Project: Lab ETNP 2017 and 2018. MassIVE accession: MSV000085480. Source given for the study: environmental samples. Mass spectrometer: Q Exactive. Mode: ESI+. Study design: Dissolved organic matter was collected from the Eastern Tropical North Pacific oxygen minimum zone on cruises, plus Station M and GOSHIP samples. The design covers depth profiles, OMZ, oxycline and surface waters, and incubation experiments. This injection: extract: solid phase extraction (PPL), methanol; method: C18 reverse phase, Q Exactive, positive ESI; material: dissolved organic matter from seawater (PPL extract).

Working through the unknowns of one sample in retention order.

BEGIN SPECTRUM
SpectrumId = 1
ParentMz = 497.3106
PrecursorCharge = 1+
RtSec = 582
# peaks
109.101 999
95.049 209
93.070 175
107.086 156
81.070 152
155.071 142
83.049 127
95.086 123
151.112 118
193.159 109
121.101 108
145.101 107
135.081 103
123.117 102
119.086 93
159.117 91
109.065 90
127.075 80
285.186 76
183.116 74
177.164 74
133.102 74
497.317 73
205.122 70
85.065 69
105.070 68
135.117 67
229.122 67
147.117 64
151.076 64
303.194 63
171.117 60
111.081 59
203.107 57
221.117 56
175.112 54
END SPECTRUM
C27H45O8+; most likely C27H44O8 as [M+H]+. No structure assigned.
Peak assignments: 81.070 C6H9+; 83.049 C5H7O+; 85.065 C5H9O+; 93.070 C7H9+; 95.049 C6H7O+; 95.086 C7H11+; 105.070 C8H9+; 107.086 C8H11+; 109.065 C7H9O+; 109.101 C8H13+; 111.081 C7H11O+; 119.086 C9H11+; 123.117 C9H15+; 127.075 C7H11O2+; 135.117 C10H15+; 147.117 C11H15+; 151.076 C9H11O2+; 151.112 C10H15O+; 155.071 C8H11O3+; 159.117 C12H15+; 171.117 C13H15+; 175.112 C12H15O+; 177.164 C13H21+; 183.116 C14H15+; 193.159 C13H21O+; 203.107 C13H15O2+; 205.122 C13H17O2+; 221.117 C13H17O3+; 229.122 C15H17O2+; 497.317 precursor

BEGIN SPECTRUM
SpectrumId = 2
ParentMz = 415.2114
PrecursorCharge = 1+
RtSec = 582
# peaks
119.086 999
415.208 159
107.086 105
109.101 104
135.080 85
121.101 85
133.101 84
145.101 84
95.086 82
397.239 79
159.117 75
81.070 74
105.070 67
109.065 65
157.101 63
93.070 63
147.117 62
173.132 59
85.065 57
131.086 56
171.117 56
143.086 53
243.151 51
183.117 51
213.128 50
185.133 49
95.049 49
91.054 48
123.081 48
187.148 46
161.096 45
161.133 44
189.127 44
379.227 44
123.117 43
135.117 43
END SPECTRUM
Ion formula probably C24H31O6+.
Peak assignments: 81.070 C6H9+; 85.065 C5H9O+; 91.054 C7H7+; 93.070 C7H9+; 95.049 C6H7O+; 95.086 C7H11+; 105.070 C8H9+; 107.086 C8H11+; 109.065 C7H9O+; 109.101 C8H13+; 119.086 C9H11+; 123.117 C9H15+; 131.086 C10H11+; 135.117 C10H15+; 143.086 C11H11+; 147.117 C11H15+; 157.101 C12H13+; 159.117 C12H15+; 161.096 C11H13O+; 161.133 C12H17+; 171.117 C13H15+; 173.132 C13H17+; 183.117 C14H15+; 185.133 C14H17+; 187.148 C14H19+; 189.127 C13H17O+; 213.128 C15H17O+; 415.208 precursor

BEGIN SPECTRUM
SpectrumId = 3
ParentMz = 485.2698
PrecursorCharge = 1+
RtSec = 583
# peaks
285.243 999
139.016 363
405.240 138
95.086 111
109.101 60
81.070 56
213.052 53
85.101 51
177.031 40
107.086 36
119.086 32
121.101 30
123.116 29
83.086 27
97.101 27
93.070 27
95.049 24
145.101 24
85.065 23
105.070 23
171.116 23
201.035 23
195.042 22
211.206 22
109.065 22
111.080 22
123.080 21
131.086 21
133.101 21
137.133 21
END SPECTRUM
Low-mass fragments fit 109.101 C8H13+, 95.086 C7H11+, 85.101 C6H13+, 81.070 C6H9+. No formula scored well. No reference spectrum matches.

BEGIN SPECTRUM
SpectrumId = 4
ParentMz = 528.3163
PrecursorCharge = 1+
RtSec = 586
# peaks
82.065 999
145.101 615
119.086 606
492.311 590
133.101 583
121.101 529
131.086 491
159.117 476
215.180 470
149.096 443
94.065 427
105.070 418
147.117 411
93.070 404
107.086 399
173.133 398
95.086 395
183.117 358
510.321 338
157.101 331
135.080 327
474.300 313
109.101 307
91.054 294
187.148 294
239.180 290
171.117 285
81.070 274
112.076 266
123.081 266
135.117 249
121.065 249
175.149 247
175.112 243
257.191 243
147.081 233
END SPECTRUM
Ion formula probably C27H46NO9+. A better scan would help confirm this.
Peak assignments: 81.070 C6H9+; 82.065 C5H8N+; 91.054 C7H7+; 93.070 C7H9+; 94.065 C6H8N+; 95.086 C7H11+; 105.070 C8H9+; 107.086 C8H11+; 109.101 C8H13+; 112.076 C6H10NO+; 119.086 C9H11+; 121.065 C8H9O+; 131.086 C10H11+; 135.117 C10H15+; 147.081 C10H11O+; 147.117 C11H15+; 149.096 C10H13O+; 157.101 C12H13+; 159.117 C12H15+; 171.117 C13H15+; 173.133 C13H17+; 175.112 C12H15O+; 175.149 C13H19+; 183.117 C14H15+; 187.148 C14H19+; 215.180 C16H23+; 239.180 C18H23+; 257.191 C18H25O+

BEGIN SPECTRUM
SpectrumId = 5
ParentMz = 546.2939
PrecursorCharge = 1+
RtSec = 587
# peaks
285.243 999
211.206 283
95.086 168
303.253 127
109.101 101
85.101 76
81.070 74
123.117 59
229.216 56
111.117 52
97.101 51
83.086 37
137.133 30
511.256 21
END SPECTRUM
Tentatively the lipid SQMG 14:0 (C23H44O11S, [M+NH4]+).
Peak assignments: 81.070 C6H9+; 85.101 C6H13+; 95.086 C7H11+; 97.101 C7H13+; 109.101 C8H13+; 111.117 C8H15+; 123.117 C9H15+; 211.206 C14H27O+; 229.216 C14H29O2+; 285.243 C17H33O3+; 303.253 C17H35O4+

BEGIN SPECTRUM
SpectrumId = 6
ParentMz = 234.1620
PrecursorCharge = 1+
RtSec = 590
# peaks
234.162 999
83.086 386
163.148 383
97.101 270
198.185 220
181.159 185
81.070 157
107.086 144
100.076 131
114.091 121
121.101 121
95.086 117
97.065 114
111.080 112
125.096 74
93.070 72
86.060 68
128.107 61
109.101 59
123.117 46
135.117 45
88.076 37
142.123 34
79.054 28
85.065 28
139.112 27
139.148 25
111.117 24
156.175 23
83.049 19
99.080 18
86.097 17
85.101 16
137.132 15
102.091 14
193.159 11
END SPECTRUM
[M+H]+ of C12H24ClNO; a weak lead is 12-chlorododecanamide, NC(=O)CCCCCCCCCCCCl or something close to it.
Peak assignments: 79.054 C6H7+ loss of C6H18ClNO; 81.070 C6H9+ loss of C6H16ClNO; 83.049 C5H7O+ loss of C7H18ClN; 83.086 C6H11+ loss of C6H14ClNO; 85.065 C5H9O+ loss of C7H16ClN; 85.101 C6H13+ loss of C6H12ClNO; 86.060 C4H8NO+ loss of C8H17Cl; 86.097 C5H12N+ loss of C7H13ClO; 88.076 C4H10NO+ loss of C8H15Cl; 93.070 C7H9+ loss of C5H16ClNO; 95.086 C7H11+ loss of C5H14ClNO; 97.065 C6H9O+ loss of C6H16ClN; 97.101 C7H13+ loss of C5H12ClNO; 99.080 C6H11O+ loss of C6H14ClN; 100.076 C5H10NO+ loss of C7H15Cl; 107.086 C8H11+ loss of C4H14ClNO; 109.101 C8H13+ loss of C4H12ClNO; 111.080 C7H11O+ loss of C5H14ClN; 111.117 C8H15+ loss of C4H10ClNO; 114.091 C6H12NO+ loss of C6H13Cl; 123.117 C9H15+ loss of C3H10ClNO; 125.096 C8H13O+ loss of C4H12ClN; 128.107 C7H14NO+ loss of C5H11Cl; 139.148 C10H19+ loss of C2H6ClNO; 142.123 C8H16NO+ loss of C4H9Cl; 156.175 C10H22N+ loss of C2H3ClO; 198.185 C12H24NO+ loss of HCl; 234.162 precursor
Candidates for C12H24ClNO [M+H]+, with the chance of each: 12-chlorododecanamide, NC(=O)CCCCCCCCCCCCl: 68%; none of these: 32%

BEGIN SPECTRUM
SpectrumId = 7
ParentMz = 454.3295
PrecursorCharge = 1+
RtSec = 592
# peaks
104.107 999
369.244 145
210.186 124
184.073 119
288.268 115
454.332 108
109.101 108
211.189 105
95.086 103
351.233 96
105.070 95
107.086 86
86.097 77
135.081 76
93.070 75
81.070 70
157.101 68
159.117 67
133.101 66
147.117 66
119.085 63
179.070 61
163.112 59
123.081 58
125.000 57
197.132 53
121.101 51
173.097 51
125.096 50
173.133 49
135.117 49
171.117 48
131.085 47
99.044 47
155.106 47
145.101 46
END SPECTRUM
Likely the lipid LPC O-14:0 (C22H48NO6P, [M+H]+).
Peak assignments: 81.070 C6H9+; 86.097 C5H12N+; 93.070 C7H9+; 95.086 C7H11+; 99.044 C5H7O2+; 104.107 C5H14NO+; 105.070 C8H9+; 107.086 C8H11+; 109.101 C8H13+; 119.085 C9H11+; 125.000 C2H6O4P+; 125.096 C8H13O+; 131.085 C10H11+; 135.117 C10H15+; 147.117 C11H15+; 155.106 C9H15O2+; 157.101 C12H13+; 159.117 C12H15+; 163.112 C11H15O+; 171.117 C13H15+; 173.097 C12H13O+; 173.133 C13H17+; 179.070 C10H11O3+; 184.073 C5H15NO4P+; 197.132 C15H17+; 210.186 C13H24NO+; 288.268 C20H34N+ loss of C2H15O6P; 454.332 precursor

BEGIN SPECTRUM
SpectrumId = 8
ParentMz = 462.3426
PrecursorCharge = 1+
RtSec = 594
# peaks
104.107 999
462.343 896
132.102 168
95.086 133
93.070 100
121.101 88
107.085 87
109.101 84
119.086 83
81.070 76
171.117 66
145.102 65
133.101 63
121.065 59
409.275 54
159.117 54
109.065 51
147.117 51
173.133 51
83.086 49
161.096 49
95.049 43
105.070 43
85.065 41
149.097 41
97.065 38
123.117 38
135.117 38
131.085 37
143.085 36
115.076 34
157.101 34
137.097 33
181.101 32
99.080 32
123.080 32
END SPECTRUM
[M+H]+ of C24H47NO7; a weak lead is LDGCC 14:0, CCCCCCCCCCCCCC(=O)OCC(O)COC(OCC[N+](C)(C)C)C(=O)[O-] or something close to it.
Peak assignments: 81.070 C6H9+; 83.086 C6H11+; 85.065 C5H9O+; 93.070 C7H9+; 95.049 C6H7O+; 95.086 C7H11+; 104.107 C5H14NO+; 105.070 C8H9+; 107.085 C8H11+; 109.065 C7H9O+; 109.101 C8H13+; 119.086 C9H11+; 121.065 C8H9O+; 132.102 C6H14NO2+; 147.117 C11H15+; 149.097 C10H13O+; 159.117 C12H15+; 161.096 C11H13O+; 171.117 C13H15+; 173.133 C13H17+; 462.343 precursor
Candidates for C24H47NO7 [M+H]+, with the chance of each: LDGCC 14:0, CCCCCCCCCCCCCC(=O)OCC(O)COC(OCC[N+](C)(C)C)C(=O)[O-]: 42%; none of these: 58%

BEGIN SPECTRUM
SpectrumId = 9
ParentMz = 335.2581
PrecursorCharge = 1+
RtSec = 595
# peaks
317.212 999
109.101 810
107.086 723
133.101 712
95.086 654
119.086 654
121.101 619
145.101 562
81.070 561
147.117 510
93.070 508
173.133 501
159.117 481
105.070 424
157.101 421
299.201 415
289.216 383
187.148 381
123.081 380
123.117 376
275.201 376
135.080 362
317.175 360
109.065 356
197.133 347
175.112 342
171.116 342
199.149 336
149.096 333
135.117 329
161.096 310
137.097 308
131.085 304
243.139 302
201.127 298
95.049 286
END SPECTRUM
The ion is C21H35O3+.
Peak assignments: 81.070 C6H9+; 93.070 C7H9+; 95.049 C6H7O+; 95.086 C7H11+; 105.070 C8H9+; 107.086 C8H11+; 109.065 C7H9O+; 109.101 C8H13+; 119.086 C9H11+; 123.117 C9H15+; 131.085 C10H11+; 135.117 C10H15+; 137.097 C9H13O+ loss of C12H22O2; 147.117 C11H15+ loss of C10H20O3; 149.096 C10H13O+ loss of C11H22O2; 157.101 C12H13+ loss of C9H22O3; 159.117 C12H15+ loss of C9H20O3; 161.096 C11H13O+ loss of C10H22O2; 171.116 C13H15+ loss of C8H20O3; 173.133 C13H17+ loss of C8H18O3; 175.112 C12H15O+ loss of C9H20O2; 187.148 C14H19+ loss of C7H16O3; 275.201 C18H27O2+ loss of C3H8O; 289.216 C19H29O2+ loss of C2H6O

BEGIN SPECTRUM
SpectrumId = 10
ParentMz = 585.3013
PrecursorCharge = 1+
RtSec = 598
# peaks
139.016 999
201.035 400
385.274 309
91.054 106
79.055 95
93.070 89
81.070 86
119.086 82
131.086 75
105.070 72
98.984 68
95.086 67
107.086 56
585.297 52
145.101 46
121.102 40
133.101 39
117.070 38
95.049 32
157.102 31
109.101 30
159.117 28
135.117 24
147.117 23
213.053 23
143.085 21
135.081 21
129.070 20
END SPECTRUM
Low-mass fragments fit 131.086 C10H11+, 119.086 C9H11+, 107.086 C8H11+, 105.070 C8H9+, 95.086 C7H11+, 93.070 C7H9+, 91.054 C7H7+, 81.070 C6H9+, 79.055 C6H7+. No formula scored well. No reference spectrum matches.

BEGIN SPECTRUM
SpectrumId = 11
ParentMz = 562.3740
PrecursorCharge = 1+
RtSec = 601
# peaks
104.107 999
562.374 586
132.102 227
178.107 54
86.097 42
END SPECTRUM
[M+H]+ of C32H51NO7; a weak lead is LDGCC 22:6, CCC=CCC=CCC=CCC=CCC=CCC=CCCC(=O)OCC(O)COC(OCC[N+](C)(C)C)C(=O)[O-] or something close to it. Likely class: Glycerolipids.
Peak assignments: 86.097 C5H12N+; 104.107 C5H14NO+; 132.102 C6H14NO2+; 178.107 C7H16NO4+; 562.374 precursor
Candidates for C32H51NO7 [M+H]+, with the chance of each: LDGCC 22:6, CCC=CCC=CCC=CCC=CCC=CCC=CCCC(=O)OCC(O)COC(OCC[N+](C)(C)C)C(=O)[O-]: 67%; CCC=CCC=CCC=CCC=CCC=CCC=CCCC(=O)OC(CO)COC(OCC[N+](C)(C)C)C(=O)[O-] (in silico): 3%; none of these: 30%

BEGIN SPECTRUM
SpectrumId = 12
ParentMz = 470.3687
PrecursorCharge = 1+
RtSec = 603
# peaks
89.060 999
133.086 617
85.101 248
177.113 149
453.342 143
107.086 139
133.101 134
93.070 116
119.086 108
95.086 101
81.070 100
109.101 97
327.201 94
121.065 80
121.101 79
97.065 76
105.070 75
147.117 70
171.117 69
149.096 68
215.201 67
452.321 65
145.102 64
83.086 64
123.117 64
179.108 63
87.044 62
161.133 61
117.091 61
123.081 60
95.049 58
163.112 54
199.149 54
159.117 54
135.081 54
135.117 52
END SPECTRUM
[M+NH4]+ of C23H48O8; a weak lead is CCCCCCCCCOCCOCCOCCOCCOCCOCCOCCO or something close to it.
Peak assignments: 81.070 C6H9+; 83.086 C6H11+; 85.101 C6H13+; 87.044 C4H7O2+; 89.060 C4H9O2+; 93.070 C7H9+; 95.049 C6H7O+; 95.086 C7H11+; 97.065 C6H9O+; 105.070 C8H9+; 107.086 C8H11+; 109.101 C8H13+; 117.091 C6H13O2+; 119.086 C9H11+; 121.065 C8H9O+; 123.117 C9H15+; 135.117 C10H15+; 147.117 C11H15+; 149.096 C10H13O+; 159.117 C12H15+; 161.133 C12H17+; 163.112 C11H15O+; 171.117 C13H15+; 177.113 C8H17O4+; 179.108 C11H15O2+; 199.149 C15H19+; 215.201 C13H27O2+; 327.201 C14H31O8+ loss of C9H21N; 453.342 C23H49O8+ loss of NH3
Candidates for C23H48O8 [M+NH4]+, with the chance of each: CCCCCCCCCOCCOCCOCCOCCOCCOCCOCCO: 22%; none of these: 78%

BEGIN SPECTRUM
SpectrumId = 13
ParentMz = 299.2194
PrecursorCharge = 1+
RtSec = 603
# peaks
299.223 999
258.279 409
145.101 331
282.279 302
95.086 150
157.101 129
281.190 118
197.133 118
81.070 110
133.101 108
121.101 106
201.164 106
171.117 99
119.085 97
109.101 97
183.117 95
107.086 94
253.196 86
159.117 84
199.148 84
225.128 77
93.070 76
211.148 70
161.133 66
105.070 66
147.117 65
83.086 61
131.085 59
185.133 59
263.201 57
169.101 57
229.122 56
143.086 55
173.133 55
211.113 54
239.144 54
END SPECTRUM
Low-mass fragments fit 95.086 C7H11+, 93.070 C7H9+, 83.086 C6H11+, 81.070 C6H9+. No formula scored well. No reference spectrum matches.

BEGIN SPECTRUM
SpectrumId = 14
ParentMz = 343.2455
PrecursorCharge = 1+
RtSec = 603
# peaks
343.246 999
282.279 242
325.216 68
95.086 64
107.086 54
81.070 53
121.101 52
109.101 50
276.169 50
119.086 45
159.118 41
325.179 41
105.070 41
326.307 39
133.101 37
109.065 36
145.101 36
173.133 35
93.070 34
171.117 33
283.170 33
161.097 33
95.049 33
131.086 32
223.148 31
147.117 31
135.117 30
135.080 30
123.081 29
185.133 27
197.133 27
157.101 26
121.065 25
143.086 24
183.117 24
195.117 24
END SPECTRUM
C17H36NaO5+; most likely C17H36O5 as [M+Na]+. No structure assigned. Likely class: Organooxygen compounds. Another ion of the same compound would help confirm this.
Peak assignments: 81.070 C6H9+; 93.070 C7H9+; 95.049 C6H7O+; 95.086 C7H11+; 105.070 C8H9+; 107.086 C8H11+; 109.065 C7H9O+; 109.101 C8H13+; 119.086 C9H11+; 121.065 C8H9O+; 131.086 C10H11+; 135.117 C10H15+; 147.117 C11H15+ loss of C6H21NaO5; 159.118 C12H15+ loss of C5H21NaO5; 173.133 C13H17+ loss of C4H19NaO5; 343.246 precursor

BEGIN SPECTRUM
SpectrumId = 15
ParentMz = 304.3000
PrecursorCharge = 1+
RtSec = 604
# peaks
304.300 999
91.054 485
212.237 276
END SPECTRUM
[M]+ of C21H38N: Benzododecinium, CCCCCCCCCCCC[N+](C)(C)Cc1ccccc1, or an isomer much like it. Likely class: Benzene and substituted derivatives.
Peak assignments: 91.054 C7H7+; 212.237 C14H30N+ loss of C7H8; 304.300 precursor
Candidates for C21H38N [M]+, with the chance of each: Benzododecinium, CCCCCCCCCCCC[N+](C)(C)Cc1ccccc1: 97%; none of these: 3%

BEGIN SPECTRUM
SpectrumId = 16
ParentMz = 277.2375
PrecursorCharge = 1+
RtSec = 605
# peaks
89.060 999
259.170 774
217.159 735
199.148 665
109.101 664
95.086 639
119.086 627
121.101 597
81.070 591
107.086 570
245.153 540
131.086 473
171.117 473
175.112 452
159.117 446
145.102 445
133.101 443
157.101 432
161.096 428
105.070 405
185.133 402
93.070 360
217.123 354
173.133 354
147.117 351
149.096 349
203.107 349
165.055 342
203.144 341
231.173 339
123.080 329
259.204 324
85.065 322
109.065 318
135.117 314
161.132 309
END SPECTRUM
Ion formula probably C15H33O4+.
